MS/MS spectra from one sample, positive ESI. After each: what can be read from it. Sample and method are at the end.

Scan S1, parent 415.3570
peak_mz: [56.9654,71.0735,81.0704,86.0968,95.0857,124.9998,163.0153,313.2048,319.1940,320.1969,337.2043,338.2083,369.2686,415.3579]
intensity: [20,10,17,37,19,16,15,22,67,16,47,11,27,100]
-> Fragments with one fitting formula: 95.0857 C7H11+, 86.0968 C5H12N+, 81.0704 C6H9+. It comes off at 11.5 min. Energy setting: 40.

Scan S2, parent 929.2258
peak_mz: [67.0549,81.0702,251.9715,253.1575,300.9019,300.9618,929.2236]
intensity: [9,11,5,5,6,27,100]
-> Fragments with one fitting formula: 81.0702 C6H9+, 67.0549 C5H7+. It comes off at 11.5 min. Energy setting: 40.

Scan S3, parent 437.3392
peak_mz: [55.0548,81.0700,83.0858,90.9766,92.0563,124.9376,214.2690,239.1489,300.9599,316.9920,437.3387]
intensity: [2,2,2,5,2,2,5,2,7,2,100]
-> Ion formula C28H46NaO2+; adduct and structure open. Another ion of the same compound would help confirm this. It comes off at 11.4 min. Energy setting: 40.

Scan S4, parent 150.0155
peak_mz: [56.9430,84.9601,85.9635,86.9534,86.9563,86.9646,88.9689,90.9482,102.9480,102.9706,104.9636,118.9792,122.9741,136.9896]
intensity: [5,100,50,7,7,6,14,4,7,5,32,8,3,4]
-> Reads as inorganic or metal-containing ion. (p = 0.80). It comes off at 11.8 min. Energy setting: 40.

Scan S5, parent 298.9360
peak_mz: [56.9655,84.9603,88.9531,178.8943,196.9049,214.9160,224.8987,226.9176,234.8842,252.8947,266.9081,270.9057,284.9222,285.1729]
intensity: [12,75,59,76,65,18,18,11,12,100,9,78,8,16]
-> Reads as inorganic or metal-containing ion. (p = 0.80). It comes off at 11.8 min. Energy setting: 40.

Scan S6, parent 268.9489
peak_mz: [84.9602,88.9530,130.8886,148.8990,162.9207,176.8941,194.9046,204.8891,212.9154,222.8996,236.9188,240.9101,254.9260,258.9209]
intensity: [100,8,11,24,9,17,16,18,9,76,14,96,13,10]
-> Reads as inorganic or metal-containing ion. (p = 0.80) The spectrum may be mixed. It comes off at 11.7 min. Energy setting: 40.

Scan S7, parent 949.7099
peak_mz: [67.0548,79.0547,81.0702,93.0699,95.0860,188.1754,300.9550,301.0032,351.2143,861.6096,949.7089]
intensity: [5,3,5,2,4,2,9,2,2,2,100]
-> Fragments with one fitting formula: 95.0860 C7H11+, 93.0699 C7H9+, 81.0702 C6H9+, 79.0547 C6H7+, 67.0548 C5H7+. It comes off at 11.6 min. Energy setting: 40.

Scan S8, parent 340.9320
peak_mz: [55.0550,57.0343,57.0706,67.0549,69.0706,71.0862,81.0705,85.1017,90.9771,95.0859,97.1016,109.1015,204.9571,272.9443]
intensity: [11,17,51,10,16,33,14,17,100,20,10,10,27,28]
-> Fragments with one fitting formula: 109.1015 C8H13+, 97.1016 C7H13+, 95.0859 C7H11+, 85.1017 C6H13+, 81.0705 C6H9+, 71.0862 C5H11+, 69.0706 C5H9+, 67.0549 C5H7+, 57.0706 C4H9+, 57.0343 C3H5O+, 55.0550 C4H7+. The spectrum may be mixed. It comes off at 11.4 min. Energy setting: 40.

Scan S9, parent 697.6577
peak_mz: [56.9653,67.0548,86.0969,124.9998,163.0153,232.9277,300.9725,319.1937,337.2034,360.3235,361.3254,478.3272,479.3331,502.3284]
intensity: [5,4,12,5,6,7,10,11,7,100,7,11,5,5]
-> Ion formula probably C44H86N2NaO2+. Another ion of the same compound would help confirm this. (p = 0.81). It comes off at 11.6 min. Energy setting: 40.
Fragment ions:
  67.0548: C5H7+
  86.0969: C5H12N+
  360.3235: C22H43NNaO+

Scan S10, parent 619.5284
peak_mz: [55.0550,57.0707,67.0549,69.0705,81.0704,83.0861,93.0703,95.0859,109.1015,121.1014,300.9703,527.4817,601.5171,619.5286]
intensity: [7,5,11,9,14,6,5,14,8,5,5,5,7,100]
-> C39H71O5+; most likely C39H70O5 as [M+H]+. No structure assigned. (p = 0.82). It comes off at 11.4 min. Energy setting: 40.
Fragment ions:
  55.0550: C4H7+
  57.0707: C4H9+
  67.0549: C5H7+
  69.0705: C5H9+
  81.0704: C6H9+
  83.0861: C6H11+
  93.0703: C7H9+
  95.0859: C7H11+
  109.1015: C8H13+
  121.1014: C9H13+
  527.4817: C36H63O2+ (loss of C3H8O3)
  619.5286: C39H71O5+ (precursor)

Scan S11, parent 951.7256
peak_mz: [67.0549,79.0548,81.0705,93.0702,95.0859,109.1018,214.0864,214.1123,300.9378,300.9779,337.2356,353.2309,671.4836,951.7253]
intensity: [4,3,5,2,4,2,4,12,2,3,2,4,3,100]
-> Ion formula probably C57H100NaO9+. A better scan would help confirm this. (p = 0.85). It comes off at 11.6 min. Energy setting: 40.
Fragment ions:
  67.0549: C5H7+
  79.0548: C6H7+
  81.0705: C6H9+
  93.0702: C7H9+
  95.0859: C7H11+
  109.1018: C8H13+
  337.2356: C18H34NaO4+
  353.2309: C18H34NaO5+
  951.7253: C57H100NaO9+ (precursor)

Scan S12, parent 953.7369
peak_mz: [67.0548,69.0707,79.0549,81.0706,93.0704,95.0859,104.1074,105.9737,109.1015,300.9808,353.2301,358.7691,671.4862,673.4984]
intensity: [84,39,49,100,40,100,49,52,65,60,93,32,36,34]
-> Ion formula probably C57H100NaO9+. It comes off at 11.5 min. Energy setting: 40.

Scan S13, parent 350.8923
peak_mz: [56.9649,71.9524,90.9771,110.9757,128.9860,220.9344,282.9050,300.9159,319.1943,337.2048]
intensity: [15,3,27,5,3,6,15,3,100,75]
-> Reads as inorganic or metal-containing ion. (p = 0.80) The spectrum may be mixed. It comes off at 11.5 min. Energy setting: 40.

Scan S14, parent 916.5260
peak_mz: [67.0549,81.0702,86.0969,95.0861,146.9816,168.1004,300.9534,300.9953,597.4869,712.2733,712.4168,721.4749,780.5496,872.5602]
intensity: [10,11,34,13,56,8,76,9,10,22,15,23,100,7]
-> Ion formula probably C46H78NO17+. A better scan would help confirm this. (p = 0.69). It comes off at 11.4 min. Energy setting: 40.
Fragment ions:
  67.0549: C5H7+
  81.0702: C6H9+
  95.0861: C7H11+
  300.9534: C2H5O17+
  597.4869: C39H65O4+
  712.4168: C33H62NO15+
  721.4749: C37H69O13+

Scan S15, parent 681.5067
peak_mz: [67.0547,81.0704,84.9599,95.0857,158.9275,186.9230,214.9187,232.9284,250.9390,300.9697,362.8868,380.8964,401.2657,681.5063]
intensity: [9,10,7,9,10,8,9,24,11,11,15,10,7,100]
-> Fragments with one fitting formula: 95.0857 C7H11+, 81.0704 C6H9+, 67.0547 C5H7+. It comes off at 11.6 min. Energy setting: 40.

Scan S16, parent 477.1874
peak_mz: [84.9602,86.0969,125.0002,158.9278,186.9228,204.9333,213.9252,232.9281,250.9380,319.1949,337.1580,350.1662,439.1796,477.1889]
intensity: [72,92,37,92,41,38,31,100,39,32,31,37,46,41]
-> Fragments with one fitting formula: 86.0969 C5H12N+. The spectrum may be mixed. It comes off at 11.8 min. Energy setting: 40.

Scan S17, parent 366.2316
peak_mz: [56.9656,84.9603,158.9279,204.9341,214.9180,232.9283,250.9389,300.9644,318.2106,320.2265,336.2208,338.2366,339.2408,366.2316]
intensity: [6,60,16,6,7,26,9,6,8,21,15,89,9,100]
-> Losses from the precursor: CO to 338.2366, CH2O to 336.2208, CH2O2 to 320.2265. It comes off at 11.7 min. Energy setting: 40.

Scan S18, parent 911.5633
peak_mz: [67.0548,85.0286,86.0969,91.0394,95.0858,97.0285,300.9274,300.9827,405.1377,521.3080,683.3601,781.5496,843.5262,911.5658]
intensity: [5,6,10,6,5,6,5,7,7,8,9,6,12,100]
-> Fragments with one fitting formula: 97.0285 C5H5O2+, 95.0858 C7H11+, 91.0394 C3H7O3+, 86.0969 C5H12N+, 85.0286 C4H5O2+, 67.0548 C5H7+. It comes off at 11.4 min. Energy setting: 40.

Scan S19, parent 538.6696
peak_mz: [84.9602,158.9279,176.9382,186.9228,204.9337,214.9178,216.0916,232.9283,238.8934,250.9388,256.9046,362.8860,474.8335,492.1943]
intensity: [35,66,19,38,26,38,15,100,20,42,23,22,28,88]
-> Reads as inorganic or metal-containing ion. (p = 0.65) The spectrum may be mixed. It comes off at 11.8 min. Energy setting: 40.

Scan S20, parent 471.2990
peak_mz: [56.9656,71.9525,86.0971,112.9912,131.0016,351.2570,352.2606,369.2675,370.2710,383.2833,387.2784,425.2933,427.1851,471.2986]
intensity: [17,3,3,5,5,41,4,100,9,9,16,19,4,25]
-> Losses from the precursor: CH2O2 to 425.2933. Candidate ion formulas, none certain: C24H44N2O5P+ (72% of fragment height). It comes off at 11.5 min. Energy setting: 40.

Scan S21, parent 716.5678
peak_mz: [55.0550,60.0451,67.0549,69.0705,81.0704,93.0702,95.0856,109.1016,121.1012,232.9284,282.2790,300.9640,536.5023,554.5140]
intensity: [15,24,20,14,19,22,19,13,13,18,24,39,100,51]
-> Ion formula C40H78NO9+; adduct and structure open. (p = 0.97). It comes off at 11.7 min. Energy setting: 40.
Fragment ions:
  55.0550: C4H7+
  60.0451: C2H6NO+
  67.0549: C5H7+
  69.0705: C5H9+
  81.0704: C6H9+
  93.0702: C7H9+
  95.0856: C7H11+
  109.1016: C8H13+
  121.1012: C9H13+
  282.2790: C18H36NO+
  554.5140: C34H68NO4+

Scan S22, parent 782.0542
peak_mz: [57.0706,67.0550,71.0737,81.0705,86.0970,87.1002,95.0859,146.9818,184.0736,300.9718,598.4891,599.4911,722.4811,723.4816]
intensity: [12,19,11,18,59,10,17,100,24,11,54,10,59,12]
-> Fragments with one fitting formula: 95.0859 C7H11+, 86.0970 C5H12N+, 81.0705 C6H9+, 67.0550 C5H7+, 57.0706 C4H9+. The spectrum may be mixed. It comes off at 11.4 min. Energy setting: 40.

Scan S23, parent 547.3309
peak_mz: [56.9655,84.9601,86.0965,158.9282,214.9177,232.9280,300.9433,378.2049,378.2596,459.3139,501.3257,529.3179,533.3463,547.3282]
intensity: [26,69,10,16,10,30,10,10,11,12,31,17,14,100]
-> Losses from the precursor: CH2O2 to 501.3257. Fragments with one fitting formula: 86.0965 C5H12N+. It comes off at 11.7 min. Energy setting: 40.

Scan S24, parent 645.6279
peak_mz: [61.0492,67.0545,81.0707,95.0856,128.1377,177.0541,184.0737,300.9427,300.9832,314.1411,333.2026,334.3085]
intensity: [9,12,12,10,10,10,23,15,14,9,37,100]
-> Tentatively Icosanamide, CCCCCCCCCCCCCCCCCCCC(N)=O or a related isomer (C20H41NO, [2M+Na]+). Likely class: Fatty Acyls. Another ion of the same compound would help confirm this. (p = 0.52) The spectrum may be mixed. It comes off at 11.4 min. Energy setting: 40.
Fragment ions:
  67.0545: C5H7+
  81.0707: C6H9+
  95.0856: C7H11+
  334.3085: C20H41NNaO+

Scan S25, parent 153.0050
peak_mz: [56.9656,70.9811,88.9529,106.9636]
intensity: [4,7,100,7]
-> Reads as inorganic or metal-containing ion. (p = 0.80). It comes off at 11.7 min. Energy setting: 40.

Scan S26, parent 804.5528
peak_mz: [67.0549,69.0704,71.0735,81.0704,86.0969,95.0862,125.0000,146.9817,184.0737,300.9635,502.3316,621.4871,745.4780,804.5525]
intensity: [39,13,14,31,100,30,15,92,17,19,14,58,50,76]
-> A weak lead: PC 36:4, C44H80NO8P, [M+Na]+. (p = 0.58). It comes off at 11.6 min. Energy setting: 40.
Fragment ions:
  67.0549: C5H7+
  69.0704: C5H9+
  81.0704: C6H9+
  86.0969: C5H12N+
  95.0862: C7H11+
  146.9817: C2H5NaO4P+
  502.3316: C26H49NO6P+
  745.4780: C41H71NaO8P+ (loss of C3H9N)
  804.5525: C44H80NNaO8P+ (precursor)

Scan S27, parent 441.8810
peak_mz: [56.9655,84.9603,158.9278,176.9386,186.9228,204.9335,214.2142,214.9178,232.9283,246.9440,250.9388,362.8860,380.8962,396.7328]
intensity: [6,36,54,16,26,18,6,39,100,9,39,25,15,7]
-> Reads as inorganic or metal-containing ion. (p = 0.80). It comes off at 11.7 min. Energy setting: 40.

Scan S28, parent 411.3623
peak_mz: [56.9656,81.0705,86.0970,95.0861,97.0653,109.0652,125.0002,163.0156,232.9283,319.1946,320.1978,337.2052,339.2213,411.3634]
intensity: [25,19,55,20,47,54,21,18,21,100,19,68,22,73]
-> Fragments with one fitting formula: 109.0652 C7H9O+, 97.0653 C6H9O+, 95.0861 C7H11+, 86.0970 C5H12N+, 81.0705 C6H9+. The spectrum may be mixed. It comes off at 11.7 min. Energy setting: 40.

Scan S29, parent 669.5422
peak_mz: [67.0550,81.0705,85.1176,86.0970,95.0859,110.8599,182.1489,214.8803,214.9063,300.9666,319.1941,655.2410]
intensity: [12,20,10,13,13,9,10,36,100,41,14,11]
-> Fragments with one fitting formula: 95.0859 C7H11+, 86.0970 C5H12N+, 81.0705 C6H9+, 67.0550 C5H7+. It comes off at 11.5 min. Energy setting: 40.

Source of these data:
Species: Triticum aestivum
Acquired on: Thermo Q Exactive HF-X Orbitrap
This injection: material: grain; extract: 80% methanol; method: positive polarity, C18; strain: Zhengmai 7698; chromatography: Reversed phase; Thermo Hypersil GOLD C18 (100 x 2.1mm, 1.9um); cultivar: ZM7698
Dataset: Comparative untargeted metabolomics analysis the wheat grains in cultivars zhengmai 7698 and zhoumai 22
